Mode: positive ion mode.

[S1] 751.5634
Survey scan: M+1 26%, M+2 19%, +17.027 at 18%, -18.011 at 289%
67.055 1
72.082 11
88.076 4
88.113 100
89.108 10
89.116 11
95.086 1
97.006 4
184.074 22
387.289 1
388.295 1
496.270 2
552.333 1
Fragments with one fitting formula: 89.108 C4H13N2+, 88.113 C5H14N+. Formula candidates: C46H75N2O6+ (70% of fragment height). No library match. RT = 11.0 min CE 27.5.

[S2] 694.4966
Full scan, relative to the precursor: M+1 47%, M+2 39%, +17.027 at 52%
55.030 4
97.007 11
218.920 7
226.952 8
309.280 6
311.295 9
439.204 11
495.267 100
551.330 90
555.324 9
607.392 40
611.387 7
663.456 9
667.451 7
Formula candidates: C44H69ClNO3+ (62% of fragment height). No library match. RT = 11.0 min CE 27.5.

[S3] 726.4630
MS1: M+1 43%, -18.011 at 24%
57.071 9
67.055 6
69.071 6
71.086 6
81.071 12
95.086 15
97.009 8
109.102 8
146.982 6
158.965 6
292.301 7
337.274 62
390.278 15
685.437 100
Fragments with one fitting formula: 109.102 C8H13+, 95.086 C7H11+. No formula scored well. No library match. RT = 11.0 min CE 27.5.

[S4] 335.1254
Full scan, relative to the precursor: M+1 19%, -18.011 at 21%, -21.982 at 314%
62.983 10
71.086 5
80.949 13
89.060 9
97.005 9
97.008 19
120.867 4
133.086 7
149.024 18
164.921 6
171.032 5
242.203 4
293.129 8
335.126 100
Composition C19H20NaO4+; not identified further. This ion alone may not settle the call. RT = 11.0 min CE 27.5.

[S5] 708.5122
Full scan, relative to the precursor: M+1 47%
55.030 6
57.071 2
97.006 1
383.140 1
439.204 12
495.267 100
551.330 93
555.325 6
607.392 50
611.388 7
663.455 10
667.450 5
Mass differences fit C2H7N to 663.455. Fragments with one fitting formula: 55.030 C2H3N2+. No formula scored well. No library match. RT = 11.0 min CE 27.5.

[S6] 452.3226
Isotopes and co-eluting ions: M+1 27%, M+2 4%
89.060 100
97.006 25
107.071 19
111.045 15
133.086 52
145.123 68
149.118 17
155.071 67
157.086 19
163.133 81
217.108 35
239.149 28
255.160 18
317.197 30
Likely Bis[2-(2-butoxyethoxy)ethyl] hexandioate, CCCCOCCOCCOC(=O)CCCCC(=O)OCCOCCOCCCC (C22H42O8, [M+NH4]+). RT = 11.0 min CE 27.5.
Fragment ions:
89.060: C4H9O2+
107.071: C4H11O3+
111.045: C6H7O2+
133.086: C6H13O3+
145.123: C8H17O2+
149.118: C7H17O3+
155.071: C8H11O3+
157.086: C8H13O3+
163.133: C8H19O3+
217.108: C10H17O5+
239.149: C10H23O6+
Possible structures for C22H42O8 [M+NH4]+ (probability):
Bis[2-(2-butoxyethoxy)ethyl] hexandioate, CCCCOCCOCCOC(=O)CCCCC(=O)OCCOCCOCCCC 71%
other 29%

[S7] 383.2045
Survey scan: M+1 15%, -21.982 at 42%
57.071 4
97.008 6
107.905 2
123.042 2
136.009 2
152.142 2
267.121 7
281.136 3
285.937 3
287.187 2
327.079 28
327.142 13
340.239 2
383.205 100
Composition C18H32NaO7+; not identified further. RT = 11.0 min CE 27.5.

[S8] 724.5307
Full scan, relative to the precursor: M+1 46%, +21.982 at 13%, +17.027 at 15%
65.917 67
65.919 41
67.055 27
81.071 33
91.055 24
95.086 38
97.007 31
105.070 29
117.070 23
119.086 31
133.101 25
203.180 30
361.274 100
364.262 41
Best ion formula, uncertain: C41H75NO7P+. Class: Glycerophospholipids. A better scan would help confirm this. RT = 11.0 min CE 27.5.
Fragment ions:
67.055: C5H7+
81.071: C6H9+
91.055: C7H7+
95.086: C7H11+
105.070: C8H9+
117.070: C9H9+
119.086: C9H11+
133.101: C10H13+
203.180: C15H23+
361.274: C23H37O3+
364.262: C18H39NO4P+

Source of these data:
Species: Homo sapiens
Mass spectrometer: Thermo Q Exactive Orbitrap
Material: Adipocyte spheroids
Treatment: adipogenic differentiation cocktail
Method: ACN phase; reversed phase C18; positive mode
Strain: TERT-hWA
Extract: ACN phase
Time: day 12
Dataset: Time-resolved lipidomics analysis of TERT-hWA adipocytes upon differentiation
